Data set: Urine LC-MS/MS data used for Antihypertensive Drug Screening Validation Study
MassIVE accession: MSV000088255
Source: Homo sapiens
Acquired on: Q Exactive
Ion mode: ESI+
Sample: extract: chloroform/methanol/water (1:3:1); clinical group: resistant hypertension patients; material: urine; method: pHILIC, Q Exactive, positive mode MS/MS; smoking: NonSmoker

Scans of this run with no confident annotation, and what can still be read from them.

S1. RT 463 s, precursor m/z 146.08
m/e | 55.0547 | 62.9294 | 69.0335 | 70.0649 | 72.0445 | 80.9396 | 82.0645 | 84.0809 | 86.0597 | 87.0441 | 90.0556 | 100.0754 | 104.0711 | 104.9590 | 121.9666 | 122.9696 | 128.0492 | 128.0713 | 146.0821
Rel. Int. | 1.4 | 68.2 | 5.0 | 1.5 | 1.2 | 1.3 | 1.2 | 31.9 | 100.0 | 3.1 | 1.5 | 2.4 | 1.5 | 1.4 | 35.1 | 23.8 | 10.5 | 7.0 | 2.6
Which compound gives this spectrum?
By mass alone: 86.0597 C4H8NO+, 84.0809 C5H10N+, 69.0335 C4H5O+.

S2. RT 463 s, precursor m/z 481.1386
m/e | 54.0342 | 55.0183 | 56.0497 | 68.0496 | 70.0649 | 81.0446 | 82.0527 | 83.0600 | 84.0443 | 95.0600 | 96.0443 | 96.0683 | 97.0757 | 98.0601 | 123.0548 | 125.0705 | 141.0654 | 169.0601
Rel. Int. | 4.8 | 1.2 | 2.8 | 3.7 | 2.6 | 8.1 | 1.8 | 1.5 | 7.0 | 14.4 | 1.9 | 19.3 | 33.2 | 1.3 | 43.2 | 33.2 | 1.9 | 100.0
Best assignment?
By mass alone: 97.0757 C5H9N2+, 95.0600 C5H7N2+, 84.0443 C4H6NO+, 81.0446 C4H5N2+.

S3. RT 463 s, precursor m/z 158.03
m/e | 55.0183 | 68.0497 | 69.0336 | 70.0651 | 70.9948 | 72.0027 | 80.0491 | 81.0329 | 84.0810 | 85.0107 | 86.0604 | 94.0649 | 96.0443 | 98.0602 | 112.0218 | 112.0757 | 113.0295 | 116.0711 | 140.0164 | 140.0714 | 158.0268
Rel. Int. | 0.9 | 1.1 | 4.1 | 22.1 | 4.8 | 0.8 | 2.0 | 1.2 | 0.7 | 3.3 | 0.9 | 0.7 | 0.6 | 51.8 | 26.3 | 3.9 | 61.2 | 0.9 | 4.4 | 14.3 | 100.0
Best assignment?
No confident match or formula.

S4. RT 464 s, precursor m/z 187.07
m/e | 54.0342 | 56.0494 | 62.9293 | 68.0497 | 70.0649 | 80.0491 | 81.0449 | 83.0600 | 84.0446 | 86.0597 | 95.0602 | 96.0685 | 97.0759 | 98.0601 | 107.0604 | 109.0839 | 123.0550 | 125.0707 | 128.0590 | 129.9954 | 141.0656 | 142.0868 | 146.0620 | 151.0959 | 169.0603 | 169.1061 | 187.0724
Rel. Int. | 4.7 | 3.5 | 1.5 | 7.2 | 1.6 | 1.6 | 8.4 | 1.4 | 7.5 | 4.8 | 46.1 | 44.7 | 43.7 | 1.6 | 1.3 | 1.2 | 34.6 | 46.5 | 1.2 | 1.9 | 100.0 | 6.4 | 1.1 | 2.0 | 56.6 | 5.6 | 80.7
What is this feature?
By mass alone: 141.0656 C6H9N2O2+, 125.0707 C6H9N2O+, 123.0550 C6H7N2O+, 97.0759 C5H9N2+, 95.0602 C5H7N2+, 84.0446 C4H6NO+, 81.0449 C4H5N2+, 68.0497 C4H6N+.

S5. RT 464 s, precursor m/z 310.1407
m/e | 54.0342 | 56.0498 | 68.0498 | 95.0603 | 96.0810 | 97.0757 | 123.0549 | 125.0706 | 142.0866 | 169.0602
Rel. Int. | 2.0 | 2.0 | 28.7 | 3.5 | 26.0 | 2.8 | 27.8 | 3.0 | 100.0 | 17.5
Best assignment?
By mass alone: 142.0866 C7H12NO2+, 96.0810 C6H10N+, 68.0498 C4H6N+.

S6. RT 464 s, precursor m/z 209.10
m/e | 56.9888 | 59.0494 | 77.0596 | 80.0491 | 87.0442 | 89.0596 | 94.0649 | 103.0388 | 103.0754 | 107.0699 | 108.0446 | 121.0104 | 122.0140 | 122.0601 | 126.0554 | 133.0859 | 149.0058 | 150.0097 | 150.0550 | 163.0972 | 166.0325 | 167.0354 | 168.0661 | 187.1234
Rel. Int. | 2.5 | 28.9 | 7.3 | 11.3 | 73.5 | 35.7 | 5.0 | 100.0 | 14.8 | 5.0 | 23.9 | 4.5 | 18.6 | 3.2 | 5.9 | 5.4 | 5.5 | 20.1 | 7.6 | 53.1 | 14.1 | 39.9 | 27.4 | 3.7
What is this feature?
By mass alone: 133.0859 C6H13O3+, 126.0554 C6H8NO2+, 103.0388 C4H7O3+, 89.0596 C4H9O2+, 80.0491 C5H6N+, 77.0596 C3H9O2+, 59.0494 C3H7O+.

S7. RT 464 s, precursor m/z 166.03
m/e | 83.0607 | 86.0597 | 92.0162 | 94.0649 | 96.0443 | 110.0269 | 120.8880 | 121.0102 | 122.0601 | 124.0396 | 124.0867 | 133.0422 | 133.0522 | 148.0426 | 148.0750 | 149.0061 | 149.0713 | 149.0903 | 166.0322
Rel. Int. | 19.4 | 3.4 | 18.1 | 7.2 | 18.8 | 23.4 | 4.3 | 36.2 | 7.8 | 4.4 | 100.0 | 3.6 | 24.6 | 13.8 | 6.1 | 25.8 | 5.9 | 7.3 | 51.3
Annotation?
By mass alone: 94.0649 C6H8N+.

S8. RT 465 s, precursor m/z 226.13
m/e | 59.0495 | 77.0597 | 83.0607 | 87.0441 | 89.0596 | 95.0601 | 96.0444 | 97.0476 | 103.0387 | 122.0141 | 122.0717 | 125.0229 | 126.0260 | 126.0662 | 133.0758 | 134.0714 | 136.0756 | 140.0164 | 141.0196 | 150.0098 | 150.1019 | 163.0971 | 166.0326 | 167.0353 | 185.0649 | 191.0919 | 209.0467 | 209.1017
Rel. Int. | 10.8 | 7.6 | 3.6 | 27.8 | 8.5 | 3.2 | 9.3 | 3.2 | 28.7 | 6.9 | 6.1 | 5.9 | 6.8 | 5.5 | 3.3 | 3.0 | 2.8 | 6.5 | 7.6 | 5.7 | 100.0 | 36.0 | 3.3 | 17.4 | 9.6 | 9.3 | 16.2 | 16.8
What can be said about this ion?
By mass alone: 163.0971 C7H15O4+, 126.0662 C5H8N3O+, 122.0717 C6H8N3+, 89.0596 C4H9O2+, 77.0597 C3H9O2+, 59.0495 C3H7O+.

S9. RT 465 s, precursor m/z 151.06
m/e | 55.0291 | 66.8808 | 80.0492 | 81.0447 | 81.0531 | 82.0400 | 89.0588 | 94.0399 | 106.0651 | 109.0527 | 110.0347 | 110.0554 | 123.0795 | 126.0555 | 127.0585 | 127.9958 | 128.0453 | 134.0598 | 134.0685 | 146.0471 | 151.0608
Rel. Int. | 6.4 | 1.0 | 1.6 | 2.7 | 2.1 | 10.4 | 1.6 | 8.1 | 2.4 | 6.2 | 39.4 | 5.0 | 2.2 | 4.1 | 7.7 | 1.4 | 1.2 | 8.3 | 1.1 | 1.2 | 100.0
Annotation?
By mass alone: 110.0347 C4H4N3O+, 94.0399 C4H4N3+, 82.0400 C3H4N3+, 81.0447 C4H5N2+, 55.0291 C2H3N2+.

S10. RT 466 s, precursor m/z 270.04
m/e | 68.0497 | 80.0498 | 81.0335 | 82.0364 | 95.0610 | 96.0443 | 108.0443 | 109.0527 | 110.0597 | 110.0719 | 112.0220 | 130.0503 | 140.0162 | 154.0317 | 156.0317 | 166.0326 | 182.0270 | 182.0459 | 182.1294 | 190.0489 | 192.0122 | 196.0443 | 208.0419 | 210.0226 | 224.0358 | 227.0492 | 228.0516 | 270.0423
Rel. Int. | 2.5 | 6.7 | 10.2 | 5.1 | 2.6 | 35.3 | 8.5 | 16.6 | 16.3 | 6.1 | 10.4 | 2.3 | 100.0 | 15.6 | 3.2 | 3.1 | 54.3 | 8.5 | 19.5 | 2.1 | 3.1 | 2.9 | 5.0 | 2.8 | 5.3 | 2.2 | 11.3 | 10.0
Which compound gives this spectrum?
No annotation.

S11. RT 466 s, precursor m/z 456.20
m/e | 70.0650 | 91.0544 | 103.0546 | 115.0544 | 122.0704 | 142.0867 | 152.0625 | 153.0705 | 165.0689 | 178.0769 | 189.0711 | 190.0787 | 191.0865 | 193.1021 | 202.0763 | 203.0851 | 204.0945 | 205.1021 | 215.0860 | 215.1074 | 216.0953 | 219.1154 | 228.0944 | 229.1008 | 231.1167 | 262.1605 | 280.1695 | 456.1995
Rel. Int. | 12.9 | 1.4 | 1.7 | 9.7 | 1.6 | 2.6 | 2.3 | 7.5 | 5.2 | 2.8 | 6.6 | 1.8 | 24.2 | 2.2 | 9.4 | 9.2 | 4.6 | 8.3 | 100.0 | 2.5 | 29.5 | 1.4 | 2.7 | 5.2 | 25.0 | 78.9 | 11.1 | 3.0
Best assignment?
By mass alone: 115.0544 C9H7+, 70.0650 C4H8N+.

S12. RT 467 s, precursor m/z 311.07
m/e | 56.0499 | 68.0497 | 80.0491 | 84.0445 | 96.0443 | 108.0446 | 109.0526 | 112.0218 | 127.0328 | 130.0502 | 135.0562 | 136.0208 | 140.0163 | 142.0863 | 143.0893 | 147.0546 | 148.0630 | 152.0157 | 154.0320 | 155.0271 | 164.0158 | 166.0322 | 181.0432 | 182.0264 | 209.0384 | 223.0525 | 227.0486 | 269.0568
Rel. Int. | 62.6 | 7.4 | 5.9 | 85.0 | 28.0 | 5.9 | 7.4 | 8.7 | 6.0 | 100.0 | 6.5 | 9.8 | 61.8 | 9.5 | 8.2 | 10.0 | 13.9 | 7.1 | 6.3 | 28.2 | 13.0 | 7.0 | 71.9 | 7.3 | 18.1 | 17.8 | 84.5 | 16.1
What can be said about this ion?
By mass alone: 142.0863 C7H12NO2+, 130.0502 C5H8NO3+, 108.0446 C6H6NO+, 96.0443 C5H6NO+, 84.0445 C4H6NO+, 80.0491 C5H6N+, 68.0497 C4H6N+, 56.0499 C3H6N+.

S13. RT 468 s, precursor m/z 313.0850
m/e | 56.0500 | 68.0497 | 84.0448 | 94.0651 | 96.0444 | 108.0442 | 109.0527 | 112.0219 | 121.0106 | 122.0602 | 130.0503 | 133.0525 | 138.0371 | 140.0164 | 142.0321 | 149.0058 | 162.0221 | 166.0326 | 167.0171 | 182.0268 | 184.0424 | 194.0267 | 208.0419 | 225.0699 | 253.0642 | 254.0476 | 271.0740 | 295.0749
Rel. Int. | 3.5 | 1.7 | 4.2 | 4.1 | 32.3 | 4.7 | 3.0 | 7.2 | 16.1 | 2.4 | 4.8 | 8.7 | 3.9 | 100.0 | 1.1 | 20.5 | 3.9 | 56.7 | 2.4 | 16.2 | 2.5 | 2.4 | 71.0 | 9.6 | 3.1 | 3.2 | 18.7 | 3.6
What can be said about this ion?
By mass alone: 96.0444 C5H6NO+.

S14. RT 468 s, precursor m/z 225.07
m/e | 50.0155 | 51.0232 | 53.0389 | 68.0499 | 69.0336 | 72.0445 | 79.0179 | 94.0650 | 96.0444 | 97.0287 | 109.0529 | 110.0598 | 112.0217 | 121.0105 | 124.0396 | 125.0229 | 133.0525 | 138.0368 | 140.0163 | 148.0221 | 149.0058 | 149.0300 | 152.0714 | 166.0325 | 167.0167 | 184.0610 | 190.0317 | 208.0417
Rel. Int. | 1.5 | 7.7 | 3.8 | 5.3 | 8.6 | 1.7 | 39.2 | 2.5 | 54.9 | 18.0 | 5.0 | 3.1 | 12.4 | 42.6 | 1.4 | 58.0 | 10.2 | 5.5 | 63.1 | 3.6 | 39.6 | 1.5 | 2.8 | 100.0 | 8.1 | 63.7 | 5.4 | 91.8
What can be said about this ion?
By mass alone: 97.0287 C5H5O2+, 96.0444 C5H6NO+, 79.0179 C5H3O+, 69.0336 C4H5O+, 68.0499 C4H6N+, 51.0232 C4H3+.

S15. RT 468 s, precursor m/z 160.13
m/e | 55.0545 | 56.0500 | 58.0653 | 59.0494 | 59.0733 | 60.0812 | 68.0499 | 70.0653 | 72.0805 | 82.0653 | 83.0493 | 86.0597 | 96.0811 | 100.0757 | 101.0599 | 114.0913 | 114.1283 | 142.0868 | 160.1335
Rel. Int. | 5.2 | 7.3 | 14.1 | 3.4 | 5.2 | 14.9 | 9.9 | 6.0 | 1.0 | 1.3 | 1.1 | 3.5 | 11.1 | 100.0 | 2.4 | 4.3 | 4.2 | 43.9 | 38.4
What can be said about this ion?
By mass alone: 100.0757 C5H10NO+.

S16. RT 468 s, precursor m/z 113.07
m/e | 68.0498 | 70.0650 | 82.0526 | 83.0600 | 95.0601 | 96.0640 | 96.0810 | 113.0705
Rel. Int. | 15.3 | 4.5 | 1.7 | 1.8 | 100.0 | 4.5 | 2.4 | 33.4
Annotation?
By mass alone: 95.0601 C5H7N2+, 68.0498 C4H6N+.

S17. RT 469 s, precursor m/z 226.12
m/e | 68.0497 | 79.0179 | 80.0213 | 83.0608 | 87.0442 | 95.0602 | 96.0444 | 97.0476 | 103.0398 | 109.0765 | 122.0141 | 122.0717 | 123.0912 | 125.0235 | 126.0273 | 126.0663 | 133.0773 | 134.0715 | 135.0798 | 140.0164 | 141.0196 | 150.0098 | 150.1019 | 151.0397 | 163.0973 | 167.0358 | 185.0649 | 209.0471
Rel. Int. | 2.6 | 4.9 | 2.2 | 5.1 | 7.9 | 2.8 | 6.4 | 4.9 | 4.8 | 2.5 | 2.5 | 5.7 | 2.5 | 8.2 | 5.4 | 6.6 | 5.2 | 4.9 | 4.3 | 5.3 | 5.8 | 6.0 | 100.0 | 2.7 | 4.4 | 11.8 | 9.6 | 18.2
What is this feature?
By mass alone: 126.0663 C5H8N3O+, 125.0235 C6H5O3+, 122.0717 C6H8N3+, 96.0444 C5H6NO+, 87.0442 C4H7O2+, 83.0608 C4H7N2+.

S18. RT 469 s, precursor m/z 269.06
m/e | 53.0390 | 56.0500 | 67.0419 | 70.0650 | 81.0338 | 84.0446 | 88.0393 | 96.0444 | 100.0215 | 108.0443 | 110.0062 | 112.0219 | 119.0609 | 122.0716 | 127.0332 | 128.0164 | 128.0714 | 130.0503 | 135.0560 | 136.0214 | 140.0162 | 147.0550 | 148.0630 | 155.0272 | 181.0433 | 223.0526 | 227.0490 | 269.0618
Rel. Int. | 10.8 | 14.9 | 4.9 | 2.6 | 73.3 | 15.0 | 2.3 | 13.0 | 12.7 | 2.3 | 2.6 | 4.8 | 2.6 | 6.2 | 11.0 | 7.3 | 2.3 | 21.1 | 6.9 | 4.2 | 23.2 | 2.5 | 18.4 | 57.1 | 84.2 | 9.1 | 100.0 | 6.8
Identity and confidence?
By mass alone: 130.0503 C5H8NO3+, 96.0444 C5H6NO+, 84.0446 C4H6NO+, 81.0338 C5H5O+, 56.0500 C3H6N+, 53.0390 C4H5+.

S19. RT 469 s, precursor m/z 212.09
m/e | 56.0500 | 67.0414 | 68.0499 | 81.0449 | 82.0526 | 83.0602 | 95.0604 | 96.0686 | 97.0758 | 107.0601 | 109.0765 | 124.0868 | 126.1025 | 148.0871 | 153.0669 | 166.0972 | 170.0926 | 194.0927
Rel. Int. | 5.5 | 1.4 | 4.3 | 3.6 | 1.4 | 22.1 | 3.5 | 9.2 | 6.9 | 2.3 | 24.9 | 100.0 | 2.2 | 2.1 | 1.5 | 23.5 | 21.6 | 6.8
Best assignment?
By mass alone: 170.0926 C7H12N3O2+, 166.0972 C8H12N3O+, 109.0765 C6H9N2+, 83.0602 C4H7N2+.
